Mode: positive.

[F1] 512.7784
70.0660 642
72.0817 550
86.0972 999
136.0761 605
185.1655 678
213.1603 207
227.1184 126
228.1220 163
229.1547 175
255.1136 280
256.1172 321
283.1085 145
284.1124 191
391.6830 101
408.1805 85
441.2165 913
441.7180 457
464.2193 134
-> Fragments with one fitting formula: 136.0761 C8H10NO+, 86.0972 C5H12N+. Often a marker: 136.0761 (tyrosine immonium), 86.0972 (leucine or isoleucine immonium); isomers are possible. It comes off at 11.1 min.

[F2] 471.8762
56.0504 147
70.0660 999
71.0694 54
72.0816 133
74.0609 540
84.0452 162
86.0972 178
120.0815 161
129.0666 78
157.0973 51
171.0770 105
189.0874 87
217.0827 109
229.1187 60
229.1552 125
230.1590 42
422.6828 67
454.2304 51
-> Fragments with one fitting formula: 171.0770 C7H11N2O3+, 157.0973 C7H13N2O2+, 129.0666 C5H9N2O2+, 120.0815 C8H10N+, 86.0972 C5H12N+, 84.0452 C4H6NO+. Often a marker: 120.0815 (phenylalanine immonium), 86.0972 (leucine or isoleucine immonium), 84.0452 (glutamate or glutamine fragment); isomers are possible. It comes off at 10.6 min.

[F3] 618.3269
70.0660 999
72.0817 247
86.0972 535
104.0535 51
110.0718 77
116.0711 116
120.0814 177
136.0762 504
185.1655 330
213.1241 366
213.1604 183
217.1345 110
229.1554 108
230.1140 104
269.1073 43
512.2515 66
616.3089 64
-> Fragments with one fitting formula: 136.0762 C8H10NO+, 120.0814 C8H10N+, 116.0711 C5H10NO2+, 110.0718 C5H8N3+, 86.0972 C5H12N+. Often a marker: 136.0762 (tyrosine immonium), 120.0814 (phenylalanine immonium), 86.0972 (leucine or isoleucine immonium); isomers are possible. It comes off at 10.7 min.

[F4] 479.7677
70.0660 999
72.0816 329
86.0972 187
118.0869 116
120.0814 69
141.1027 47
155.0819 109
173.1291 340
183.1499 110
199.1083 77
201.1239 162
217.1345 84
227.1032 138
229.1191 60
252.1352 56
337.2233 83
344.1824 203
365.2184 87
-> Fragments with one fitting formula: 173.1291 C8H17N2O2+, 155.0819 C7H11N2O2+, 120.0814 C8H10N+, 118.0869 C5H12NO2+. It comes off at 11.0 min.

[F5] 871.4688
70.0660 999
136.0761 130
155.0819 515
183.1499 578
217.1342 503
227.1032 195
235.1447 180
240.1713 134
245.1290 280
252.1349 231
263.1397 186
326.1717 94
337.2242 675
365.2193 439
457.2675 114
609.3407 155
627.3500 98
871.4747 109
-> Fragments with one fitting formula: 155.0819 C7H11N2O2+, 136.0761 C8H10NO+. It comes off at 10.9 min.

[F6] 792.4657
70.0660 999 C4H8N+
72.0817 94 C4H10N+
86.0973 231 C5H12N+
110.1158 51
155.0818 90 C7H11N2O2+
213.1240 301 C10H17N2O3+
229.1552 269 C11H21N2O3+
230.1143 94
244.1300 80
275.8315 54
394.3411 53
404.2470 51
440.2552 55
532.3126 103
679.3824 83
697.2557 64
754.1670 66
792.4650 328 precursor
-> Ion C40H63N7NaO8+, likely [M+Na]+ of C40H63N7O8; structure open. Another ion of the same compound would help confirm this. (p = 0.70). It comes off at 11.4 min.

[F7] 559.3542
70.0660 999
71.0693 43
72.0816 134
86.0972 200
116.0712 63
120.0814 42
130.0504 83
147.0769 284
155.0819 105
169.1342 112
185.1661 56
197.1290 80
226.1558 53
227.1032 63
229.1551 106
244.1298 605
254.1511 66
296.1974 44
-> Fragments with one fitting formula: 169.1342 C9H17N2O+, 155.0819 C7H11N2O2+, 147.0769 C5H11N2O3+, 130.0504 C5H8NO3+, 116.0712 C5H10NO2+, 86.0972 C5H12N+. Often a marker: 86.0972 (leucine or isoleucine immonium); isomers are possible. It comes off at 11.0 min.

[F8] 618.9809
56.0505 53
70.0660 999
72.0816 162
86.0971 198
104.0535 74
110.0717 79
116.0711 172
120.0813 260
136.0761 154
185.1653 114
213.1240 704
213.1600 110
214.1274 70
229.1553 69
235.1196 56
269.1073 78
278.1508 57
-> Fragments with one fitting formula: 136.0761 C8H10NO+, 120.0813 C8H10N+, 116.0711 C5H10NO2+, 110.0717 C5H8N3+, 86.0971 C5H12N+. Often a marker: 136.0761 (tyrosine immonium), 120.0813 (phenylalanine immonium), 86.0971 (leucine or isoleucine immonium); isomers are possible. It comes off at 10.9 min.

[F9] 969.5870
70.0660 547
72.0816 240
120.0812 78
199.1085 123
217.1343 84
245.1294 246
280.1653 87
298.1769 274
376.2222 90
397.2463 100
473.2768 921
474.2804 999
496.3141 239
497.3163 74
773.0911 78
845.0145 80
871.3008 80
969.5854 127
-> Ion C49H78N9O11+, likely [M+H]+ of C49H77N9O11; structure open. Likely class: Polypeptides. What was isolated is the M+1 isotope of that ion. (p = 0.89). It comes off at 11.3 min.

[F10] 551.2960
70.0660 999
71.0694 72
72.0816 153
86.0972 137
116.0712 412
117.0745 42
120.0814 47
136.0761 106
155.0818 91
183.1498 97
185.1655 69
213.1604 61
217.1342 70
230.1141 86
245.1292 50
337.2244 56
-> Fragments with one fitting formula: 155.0818 C7H11N2O2+, 136.0761 C8H10NO+, 116.0712 C5H10NO2+, 86.0972 C5H12N+. It comes off at 11.5 min.

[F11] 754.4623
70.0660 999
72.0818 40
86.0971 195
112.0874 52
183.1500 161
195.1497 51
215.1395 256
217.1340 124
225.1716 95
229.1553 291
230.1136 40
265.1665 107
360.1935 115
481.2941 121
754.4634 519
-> Fragments with one fitting formula: 112.0874 C5H10N3+, 86.0971 C5H12N+. Often a marker: 86.0971 (leucine or isoleucine immonium); isomers are possible. It comes off at 10.7 min.

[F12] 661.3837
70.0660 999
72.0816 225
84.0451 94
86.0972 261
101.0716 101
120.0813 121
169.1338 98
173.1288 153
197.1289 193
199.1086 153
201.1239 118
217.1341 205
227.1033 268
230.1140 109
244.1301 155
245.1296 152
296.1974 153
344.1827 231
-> Fragments with one fitting formula: 173.1288 C8H17N2O2+, 169.1338 C9H17N2O+, 120.0813 C8H10N+, 101.0716 C4H9N2O+, 86.0972 C5H12N+, 84.0451 C4H6NO+. Often a marker: 86.0972 (leucine or isoleucine immonium); isomers are possible. It comes off at 11.3 min.

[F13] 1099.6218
86.0971 128 C5H12N+
155.0817 785 C7H11N2O2+
183.1497 798 C10H19N2O+
185.1655 117 C10H21N2O+
211.1445 232 C11H19N2O2+
217.1341 363 C13H17N2O+
229.1552 104 C11H21N2O3+
240.1711 212 C12H22N3O2+
245.1293 277 C14H17N2O2+
252.1344 369 C12H18N3O3+
261.1244 102 C14H17N2O3+
337.2240 999
365.2193 826
480.2825 954
609.3398 115
724.4061 432
887.4639 127
1099.6241 382 precursor
-> Best ion formula, uncertain: C57H83N10O12+. (p = 0.60). It comes off at 10.9 min.

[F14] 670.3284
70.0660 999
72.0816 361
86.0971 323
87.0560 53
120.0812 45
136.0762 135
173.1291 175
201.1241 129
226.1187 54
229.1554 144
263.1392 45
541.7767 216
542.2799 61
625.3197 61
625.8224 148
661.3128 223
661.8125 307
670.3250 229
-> Fragments with one fitting formula: 173.1291 C8H17N2O2+, 136.0762 C8H10NO+, 87.0560 C3H7N2O+, 86.0971 C5H12N+. Often a marker: 86.0971 (leucine or isoleucine immonium); isomers are possible. It comes off at 11.1 min.

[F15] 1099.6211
136.0760 251 C8H10NO+
155.0819 641 C7H11N2O2+
183.1498 817 C10H19N2O+
185.1653 156 C10H21N2O+
211.1446 235 C11H19N2O2+
213.1603 128 C11H21N2O2+
217.1342 329 C13H17N2O+
240.1713 182 C12H22N3O2+
245.1288 233 C14H17N2O2+
252.1349 290 C12H18N3O3+
337.2242 992
365.2192 937
480.2829 999
609.3402 153
724.4044 394
887.4670 142
984.5573 193 C52H74N9O10+
1099.6210 316 precursor
-> Best ion formula, uncertain: C57H83N10O12+. (p = 0.60). It comes off at 11.3 min.

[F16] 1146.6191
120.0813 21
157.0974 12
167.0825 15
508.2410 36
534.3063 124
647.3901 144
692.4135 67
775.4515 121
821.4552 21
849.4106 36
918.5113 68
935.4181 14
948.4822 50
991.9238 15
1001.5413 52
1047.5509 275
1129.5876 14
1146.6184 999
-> Fragments with one fitting formula: 167.0825 C8H11N2O2+, 120.0813 C8H10N+. It comes off at 10.7 min.

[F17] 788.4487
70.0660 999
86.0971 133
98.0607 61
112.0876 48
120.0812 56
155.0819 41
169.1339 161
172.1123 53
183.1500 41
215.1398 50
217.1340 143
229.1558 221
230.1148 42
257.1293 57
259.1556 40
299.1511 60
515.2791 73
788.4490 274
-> Fragments with one fitting formula: 172.1123 C12H14N+, 169.1339 C9H17N2O+, 120.0812 C8H10N+, 98.0607 C5H8NO+, 86.0971 C5H12N+. It comes off at 11.3 min.

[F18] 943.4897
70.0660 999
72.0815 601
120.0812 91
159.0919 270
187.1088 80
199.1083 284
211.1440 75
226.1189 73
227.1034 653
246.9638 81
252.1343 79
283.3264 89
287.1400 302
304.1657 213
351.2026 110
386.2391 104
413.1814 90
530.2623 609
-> Fragments with one fitting formula: 159.0919 C10H11N2+, 120.0812 C8H10N+, 72.0815 C4H10N+. Often a marker: 159.0919 (tryptophan immonium); isomers are possible. It comes off at 10.9 min.

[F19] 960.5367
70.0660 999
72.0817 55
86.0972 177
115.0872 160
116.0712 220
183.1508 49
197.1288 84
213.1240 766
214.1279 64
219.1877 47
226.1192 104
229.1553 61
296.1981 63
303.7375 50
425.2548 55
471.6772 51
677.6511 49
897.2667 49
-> Fragments with one fitting formula: 116.0712 C5H10NO2+, 115.0872 C5H11N2O+, 86.0972 C5H12N+. Often a marker: 86.0972 (leucine or isoleucine immonium); isomers are possible. It comes off at 11.1 min.

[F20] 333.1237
103.0547 21 C8H7+
129.0701 18 C10H9+
130.0655 106 C9H8N+
132.0812 47 C9H10N+
146.0605 27 C9H8NO+
156.0811 53 C11H10N+
158.0605 25 C10H8NO+
158.0968 78 C11H12N+
159.0445 37 C10H7O2+
160.0761 135 C10H10NO+
174.0918 28 C11H12NO+
202.0868 157 C12H12NO2+
246.0917 21 C17H12NO+ (C3H5NO2 lost)
260.1073 21 C18H14NO+ (C2H3NO2 lost)
261.1030 17 C17H13N2O+ (C3H4O2 lost)
287.1184 47 C19H15N2O+ (CH2O2 lost)
289.1338 35 C19H17N2O+ (CO2 lost)
333.1241 999 precursor
-> Best ion formula, uncertain: C20H17N2O3+. A better scan would help confirm this. (p = 0.74). It comes off at 10.6 min.

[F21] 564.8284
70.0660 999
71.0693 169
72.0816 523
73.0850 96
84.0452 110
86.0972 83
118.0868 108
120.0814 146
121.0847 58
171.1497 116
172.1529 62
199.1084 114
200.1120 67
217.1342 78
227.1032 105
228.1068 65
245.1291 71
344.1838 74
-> Fragments with one fitting formula: 171.1497 C9H19N2O+, 120.0814 C8H10N+, 118.0868 C5H12NO2+, 86.0972 C5H12N+, 84.0452 C4H6NO+. It comes off at 10.7 min.

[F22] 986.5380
70.0660 802 C4H8N+
136.0759 182 C8H10NO+
155.0820 659 C7H11N2O2+
183.1498 603 C10H19N2O+
211.1447 141 C11H19N2O2+
217.1343 444 C13H17N2O+
235.1445 161 C13H19N2O2+
240.1710 151 C12H22N3O2+
245.1290 193 C14H17N2O2+
252.1348 375 C12H18N3O3+
263.1397 166 C14H19N2O3+
337.2244 987
365.2192 784
480.2829 999
609.3424 157 C32H45N6O6+
724.4031 320
871.4713 116
986.5372 377 precursor
-> [M+H]+ of C51H71N9O11; a weak lead is CCC(C)C(NC(=O)C1CCCN1C(=O)CNC(=O)C1CCCN1C(=O)C(Cc1ccccc1)NC(=O)C1CCCN1C(=O)C(Cc1ccc(O)cc1)NC(=O)C(N)C(C)C)C(=O)N1CCCC1C(=O)O or something close to it. (p = 0.51). It comes off at 11.5 min.
Ranked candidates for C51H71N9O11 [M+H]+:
- CCC(C)C(NC(=O)C1CCCN1C(=O)CNC(=O)C1CCCN1C(=O)C(Cc1ccccc1)NC(=O)C1CCCN1C(=O)C(Cc1ccc(O)cc1)NC(=O)C(N)C(C)C)C(=O)N1CCCC1C(=O)O: 35%
- something else: 65%

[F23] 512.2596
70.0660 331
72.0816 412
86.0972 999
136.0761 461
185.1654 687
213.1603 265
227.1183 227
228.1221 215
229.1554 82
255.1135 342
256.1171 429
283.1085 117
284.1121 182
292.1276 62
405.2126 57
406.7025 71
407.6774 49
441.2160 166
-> Best ion formula, uncertain: C27H35N4O6+. What was isolated is the M+1 isotope of that ion. (p = 0.64). It comes off at 11.2 min.

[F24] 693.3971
70.0660 999 C4H8N+
86.0972 109 C5H12N+
120.0813 53 C8H10N+
167.0820 88 C8H11N2O2+
185.0926 58 C8H13N2O3+
201.0874 65
212.1037 112 C9H14N3O3+
229.0827 87 C9H13N2O5+
229.1553 641 C11H21N2O3+
230.1587 66
440.2518 85 C20H34N5O6+
-> Ion C35H54N6NaO7+, likely [M+Na]+ of C35H54N6O7; structure open. Another ion of the same compound would help confirm this. (p = 0.80). It comes off at 11.4 min.

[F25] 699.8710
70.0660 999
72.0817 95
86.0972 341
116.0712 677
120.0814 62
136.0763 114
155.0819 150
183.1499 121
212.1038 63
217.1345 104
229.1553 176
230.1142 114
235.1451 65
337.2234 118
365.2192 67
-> Fragments with one fitting formula: 155.0819 C7H11N2O2+, 136.0763 C8H10NO+, 120.0814 C8H10N+, 116.0712 C5H10NO2+, 86.0972 C5H12N+. Often a marker: 86.0972 (leucine or isoleucine immonium); isomers are possible. It comes off at 11.3 min.

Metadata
Species: Rahnella aquatilis
Mass spectrometer: Q Exactive
Preparation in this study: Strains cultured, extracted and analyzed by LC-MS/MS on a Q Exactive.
Strain: DSM 4594
Title: Tiny Earth JGI strains Batch 1
Repository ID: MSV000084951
